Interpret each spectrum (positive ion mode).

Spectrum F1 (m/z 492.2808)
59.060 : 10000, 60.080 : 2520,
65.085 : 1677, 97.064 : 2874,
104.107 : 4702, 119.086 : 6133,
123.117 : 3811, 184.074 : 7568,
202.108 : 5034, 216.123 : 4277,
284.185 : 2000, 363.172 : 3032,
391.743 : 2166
Low-mass fragments fit 123.117 C9H15+, 119.086 C9H11+, 104.107 C5H14NO+, 97.064 C6H9O+, 60.080 C3H10N+, 59.060 C2H7N2+. Often a marker: 104.107 (choline); isomers are possible. No confident formula. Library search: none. The spectrum may be mixed. tR 1.8 min. Collision energy 30.

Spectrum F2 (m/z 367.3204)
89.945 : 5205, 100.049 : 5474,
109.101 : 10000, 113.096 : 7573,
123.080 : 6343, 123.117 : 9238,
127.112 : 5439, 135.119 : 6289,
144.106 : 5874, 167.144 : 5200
Best ion formula, uncertain: C23H43O3+. This scan alone may not settle the call. The spectrum may be mixed. tR 1.8 min. Collision energy 30.
Peak formulas, by exact mass: 167.144 C11H19O+; 127.112 C8H15O+; 123.117 C9H15+; 123.080 C8H11O+; 113.096 C7H13O+; 109.101 C8H13+

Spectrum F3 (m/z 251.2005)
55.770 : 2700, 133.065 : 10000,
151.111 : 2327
Composition C16H27O2+; not identified further. This scan alone may not settle the call. The spectrum may be mixed. tR 1.8 min. Collision energy 30.
Peak formulas, by exact mass: 151.111 C10H15O+; 133.065 C9H9O+

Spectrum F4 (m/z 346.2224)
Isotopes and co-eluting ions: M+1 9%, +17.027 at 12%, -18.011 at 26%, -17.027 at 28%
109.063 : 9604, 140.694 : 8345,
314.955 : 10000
Best ion formula, uncertain: C17H32NO6+. This scan alone may not settle the call. Much of the strong signal is not assigned to this ion. tR 1.8 min. Collision energy 30.

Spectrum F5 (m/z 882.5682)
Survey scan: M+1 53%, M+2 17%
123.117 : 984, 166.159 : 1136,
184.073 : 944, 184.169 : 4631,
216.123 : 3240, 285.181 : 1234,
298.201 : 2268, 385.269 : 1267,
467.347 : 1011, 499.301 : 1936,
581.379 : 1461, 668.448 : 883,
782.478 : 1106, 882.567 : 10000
Low-mass fragments fit 166.159 C11H20N+, 123.117 C9H15+. No confident formula. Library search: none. tR 1.8 min. Collision energy 30.

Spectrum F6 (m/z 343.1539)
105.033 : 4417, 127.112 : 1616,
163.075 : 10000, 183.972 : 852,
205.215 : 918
Tentatively Di(propylene glycol) dibenzoate, CC(COCC(C)OC(=O)c1ccccc1)OC(=O)c1ccccc1 (C20H22O5, [M+H]+). The spectrum may be mixed. tR 1.8 min. Collision energy 30.
Peak formulas, by exact mass: 163.075 C10H11O2+; 127.112 C8H15O+; 105.033 C7H5O+
Chance of each structure for C20H22O5 [M+H]+: Di(propylene glycol) dibenzoate, CC(COCC(C)OC(=O)c1ccccc1)OC(=O)c1ccccc1 0.56; 3-(3-benzoyloxypropoxy)propyl benzoate, O=C(OCCCOCCCOC(=O)c1ccccc1)c1ccccc1 0.14; 2-(2-benzoyloxypropoxy)propyl benzoate, CC(COC(=O)c1ccccc1)OCC(C)OC(=O)c1ccccc1 0.11; 2-(1-benzoyloxypropan-2-yloxy)propyl benzoate, CC(COC(=O)c1ccccc1)OC(C)COC(=O)c1ccccc1 0.06; none of these 0.13

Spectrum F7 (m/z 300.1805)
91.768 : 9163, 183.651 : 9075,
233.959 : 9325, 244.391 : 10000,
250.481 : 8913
Composition C15H26NO5+; not identified further. This scan alone may not settle the call. Much of the strong signal is not assigned to this ion. The spectrum may be mixed. tR 1.8 min. Collision energy 30.

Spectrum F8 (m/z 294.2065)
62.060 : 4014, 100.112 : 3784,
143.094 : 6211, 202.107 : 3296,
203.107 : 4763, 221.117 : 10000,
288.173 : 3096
Best ion formula, uncertain: C17H28NO3+. The spectrum may be mixed. tR 1.8 min. Collision energy 30.
Peak formulas, by exact mass: 221.117 C13H17O3+ (loss of C4H11N); 100.112 C6H14N+; 62.060 C2H8NO+
Chance of each structure for C17H27NO3 [M+H]+: Butoxycaine, CCCCOc1ccc(C(=O)OCCN(CC)CC)cc1 0.10; none of these 0.90

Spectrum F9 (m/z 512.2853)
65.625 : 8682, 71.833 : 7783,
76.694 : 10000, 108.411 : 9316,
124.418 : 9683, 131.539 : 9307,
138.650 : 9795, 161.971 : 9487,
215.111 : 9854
Best ion formula, uncertain: C26H42NO9+. This scan alone may not settle the call. Much of the strong signal is not assigned to this ion. The spectrum may be mixed. tR 1.8 min. Collision energy 30.

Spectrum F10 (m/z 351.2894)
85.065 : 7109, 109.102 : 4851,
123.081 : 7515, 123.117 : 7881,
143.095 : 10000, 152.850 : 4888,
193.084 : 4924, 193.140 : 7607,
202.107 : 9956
Best ion formula, uncertain: C22H39O3+. This scan alone may not settle the call. Much of the strong signal is not assigned to this ion. The spectrum may be mixed. tR 1.8 min. Collision energy 30.

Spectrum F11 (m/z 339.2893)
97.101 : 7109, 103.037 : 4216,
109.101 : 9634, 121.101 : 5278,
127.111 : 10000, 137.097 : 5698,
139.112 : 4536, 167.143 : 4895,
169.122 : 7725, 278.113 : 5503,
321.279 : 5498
Best ion formula, uncertain: C21H39O3+. Possibly formed in the source. The spectrum may be mixed. tR 1.8 min. Collision energy 30.
Peak formulas, by exact mass: 321.279 C21H37O2+ (loss of H2O); 169.122 C10H17O2+; 167.143 C11H19O+; 139.112 C9H15O+; 127.111 C8H15O+; 121.101 C9H13+; 109.101 C8H13+; 97.101 C7H13+

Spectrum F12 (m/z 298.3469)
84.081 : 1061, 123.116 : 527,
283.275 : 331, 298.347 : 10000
Best ion formula, uncertain: C20H44N+. The spectrum may be mixed. tR 1.8 min. Collision energy 30.

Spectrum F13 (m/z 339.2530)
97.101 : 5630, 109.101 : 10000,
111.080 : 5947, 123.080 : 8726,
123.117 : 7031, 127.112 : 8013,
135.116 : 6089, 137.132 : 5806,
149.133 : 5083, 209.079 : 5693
Ion C20H35O4+, likely [M+H]+ of C20H34O4; structure open. The spectrum may be mixed. tR 1.8 min. Collision energy 30.
Peak formulas, by exact mass: 149.133 C11H17+; 137.132 C10H17+; 135.116 C10H15+; 127.112 C8H15O+; 123.117 C9H15+; 123.080 C8H11O+; 111.080 C7H11O+; 109.101 C8H13+; 97.101 C7H13+

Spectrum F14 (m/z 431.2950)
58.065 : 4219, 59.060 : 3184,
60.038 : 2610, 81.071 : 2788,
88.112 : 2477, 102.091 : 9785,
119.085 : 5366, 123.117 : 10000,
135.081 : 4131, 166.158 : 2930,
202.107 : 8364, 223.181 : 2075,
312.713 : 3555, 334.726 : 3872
Low-mass fragments fit 123.117 C9H15+, 119.085 C9H11+, 102.091 C5H12NO+, 88.112 C5H14N+, 59.060 C2H7N2+, 58.065 C3H8N+. No confident formula. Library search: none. The spectrum may be mixed. tR 1.8 min. Collision energy 30.

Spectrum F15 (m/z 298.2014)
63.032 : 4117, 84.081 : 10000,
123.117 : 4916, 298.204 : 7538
Best ion formula, uncertain: C16H28NO4+. The spectrum may be mixed. tR 1.8 min. Collision energy 30.
Peak formulas, by exact mass: 298.204 C16H28NO4+ precursor; 123.117 C9H15+; 84.081 C5H10N+

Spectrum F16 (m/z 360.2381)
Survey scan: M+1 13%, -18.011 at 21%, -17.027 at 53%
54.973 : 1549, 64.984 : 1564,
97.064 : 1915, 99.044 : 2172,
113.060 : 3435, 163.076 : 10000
Best ion formula, uncertain: C18H34NO6+. This scan alone may not settle the call. tR 1.8 min. Collision energy 30.
Peak formulas, by exact mass: 163.076 C10H11O2+; 113.060 C6H9O2+; 99.044 C5H7O2+; 97.064 C6H9O+

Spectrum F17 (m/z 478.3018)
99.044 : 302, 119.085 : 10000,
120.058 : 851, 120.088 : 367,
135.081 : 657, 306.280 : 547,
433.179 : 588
Low-mass fragments fit 135.081 C9H11O+, 119.085 C9H11+. No confident formula. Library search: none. The spectrum may be mixed. tR 1.8 min. Collision energy 30.

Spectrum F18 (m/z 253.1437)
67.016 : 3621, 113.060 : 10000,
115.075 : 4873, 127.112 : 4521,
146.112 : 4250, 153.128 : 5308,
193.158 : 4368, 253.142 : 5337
Best ion formula, uncertain: C14H21O4+. This scan alone may not settle the call. The spectrum may be mixed. tR 1.8 min. Collision energy 30.
Peak formulas, by exact mass: 253.142 C14H21O4+ precursor; 127.112 C8H15O+; 115.075 C6H11O2+; 113.060 C6H9O2+
Chance of each structure for C14H20O4 [M+H]+: Hitoyol A, CC1=CC(=O)C2(O)C3(C)CC(O)(CC3(C)C)C12O 0.08; CCC(C)C(=O)OC1C2CC3C1OC(=O)C3(C)C2 0.03; none of these 0.89

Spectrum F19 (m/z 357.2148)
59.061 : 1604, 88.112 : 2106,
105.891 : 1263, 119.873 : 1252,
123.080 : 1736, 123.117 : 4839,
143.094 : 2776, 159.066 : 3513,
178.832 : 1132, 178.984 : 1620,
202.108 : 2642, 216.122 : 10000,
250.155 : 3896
Low-mass fragments fit 123.117 C9H15+, 123.080 C8H11O+, 88.112 C5H14N+, 59.061 C2H7N2+. No confident formula. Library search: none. The spectrum may be mixed. tR 1.8 min. Collision energy 30.

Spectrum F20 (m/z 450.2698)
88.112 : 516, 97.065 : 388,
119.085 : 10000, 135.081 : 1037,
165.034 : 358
Formula candidates: C21H40NO9+ 0.92. Under C21H40NO9+: fragment formulas: 135.081 C9H11O+, 119.085 C9H11+. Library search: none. The spectrum may be mixed. tR 1.8 min. Collision energy 30.

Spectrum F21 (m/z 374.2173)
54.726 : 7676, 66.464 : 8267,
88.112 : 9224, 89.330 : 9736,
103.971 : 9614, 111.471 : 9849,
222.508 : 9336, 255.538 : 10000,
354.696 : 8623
Best ion formula, uncertain: C18H32NO7+. This scan alone may not settle the call. Much of the strong signal is not assigned to this ion. The spectrum may be mixed. tR 1.8 min. Collision energy 30.

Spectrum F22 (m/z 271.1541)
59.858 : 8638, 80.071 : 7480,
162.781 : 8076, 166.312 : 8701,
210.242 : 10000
Best ion formula, uncertain: C14H23O5+. This ion alone may not settle the call. Much of the strong signal is not assigned to this ion. The spectrum may be mixed. tR 1.8 min. Collision energy 30.

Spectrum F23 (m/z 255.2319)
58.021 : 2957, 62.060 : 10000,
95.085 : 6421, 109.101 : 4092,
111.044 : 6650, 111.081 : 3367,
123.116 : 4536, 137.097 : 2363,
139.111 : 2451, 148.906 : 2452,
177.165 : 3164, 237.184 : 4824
Composition C16H31O2+; not identified further. The spectrum may be mixed. tR 1.8 min. Collision energy 30.

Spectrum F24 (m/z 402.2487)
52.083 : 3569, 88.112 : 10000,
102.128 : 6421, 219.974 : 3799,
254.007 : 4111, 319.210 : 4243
Best ion formula, uncertain: C20H36NO7+. This scan alone may not settle the call. The spectrum may be mixed. tR 1.8 min. Collision energy 30.
Peak formulas, by exact mass: 319.210 C16H31O6+ (loss of C4H5NO); 102.128 C6H16N+; 88.112 C5H14N+

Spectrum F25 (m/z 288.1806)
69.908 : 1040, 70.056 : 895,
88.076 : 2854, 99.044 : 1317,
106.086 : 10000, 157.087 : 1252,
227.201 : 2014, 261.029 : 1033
Composition C14H26NO5+; not identified further. This scan alone may not settle the call. The spectrum may be mixed. tR 1.8 min. Collision energy 30.
Peak formulas, by exact mass: 157.087 C11H11N+•; 106.086 C4H12NO2+; 99.044 C5H7O2+; 88.076 C4H10NO+

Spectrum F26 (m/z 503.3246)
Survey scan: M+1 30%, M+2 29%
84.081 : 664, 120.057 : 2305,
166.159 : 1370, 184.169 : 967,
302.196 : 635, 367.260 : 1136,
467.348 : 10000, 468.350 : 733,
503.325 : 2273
Precursor loses HCl to 467.348. Low-mass fragments fit 166.159 C11H20N+, 84.081 C5H10N+. Formula candidates: C26H48ClN2O5+ 0.13. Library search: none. tR 1.8 min. Collision energy 30.

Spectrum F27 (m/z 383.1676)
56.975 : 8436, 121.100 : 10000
Ion C17H28NaO8+, likely [M+Na]+ of C17H28O8; structure open. This ion alone may not settle the call. The spectrum may be mixed. tR 1.8 min. Collision energy 30.
Peak formulas, by exact mass: 121.100 C9H13+

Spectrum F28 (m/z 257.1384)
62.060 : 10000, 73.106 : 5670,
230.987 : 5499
Best ion formula, uncertain: C13H21O5+. This ion alone may not settle the call. The spectrum may be mixed. tR 1.8 min. Collision energy 30.

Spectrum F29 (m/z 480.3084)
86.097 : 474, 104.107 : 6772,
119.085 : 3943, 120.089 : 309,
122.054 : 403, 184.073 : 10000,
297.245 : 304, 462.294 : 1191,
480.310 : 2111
Tentatively the lipid LPC 15:1 (C23H46NO7P, [M+H]+). The spectrum may be mixed. tR 1.8 min. Collision energy 30.
Peak formulas, by exact mass: 480.310 C23H47NO7P+ precursor; 184.073 C5H15NO4P+; 119.085 C9H11+; 104.107 C5H14NO+; 86.097 C5H12N+

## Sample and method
Sample origin: Caenorhabditis elegans
Mass spectrometer: Thermo Orbitrap ID-X Tribrid
Material: whole worms (day 1 adults)
Method: positive mode lipidomics, C18
Medium: NGM plates with OP50, 51 mM NaCl
Time: day 1 adult
Genotype: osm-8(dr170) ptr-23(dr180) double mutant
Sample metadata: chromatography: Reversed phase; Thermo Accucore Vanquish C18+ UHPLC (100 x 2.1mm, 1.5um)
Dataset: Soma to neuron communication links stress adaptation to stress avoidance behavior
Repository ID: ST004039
